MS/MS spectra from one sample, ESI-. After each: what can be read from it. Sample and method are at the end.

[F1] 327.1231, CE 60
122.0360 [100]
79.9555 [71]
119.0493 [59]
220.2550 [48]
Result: Best ion formula, uncertain: C19H19O5-. This scan alone may not settle the call. Retention time: 279 s.

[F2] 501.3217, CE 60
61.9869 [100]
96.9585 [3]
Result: Best ion formula, uncertain: C30H45O6-. This scan alone may not settle the call. Much of the strong signal is not assigned to this ion. Retention time: 281 s.

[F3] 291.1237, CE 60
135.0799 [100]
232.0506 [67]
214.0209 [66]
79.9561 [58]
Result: Best ion formula, uncertain: C16H19O5-. Much of the strong signal is not assigned to this ion. Retention time: 281 s.

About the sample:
Organism: Rattus norvegicus
MS platform: Thermo Q Exactive Orbitrap
Time: 2 weeks
Health: CCl4-induced liver fibrosis
Dose: 0.315 g/kg body weight
Treatment: Rhododendron molle extract
Material: feces
This injection: sample source: RM
Dataset: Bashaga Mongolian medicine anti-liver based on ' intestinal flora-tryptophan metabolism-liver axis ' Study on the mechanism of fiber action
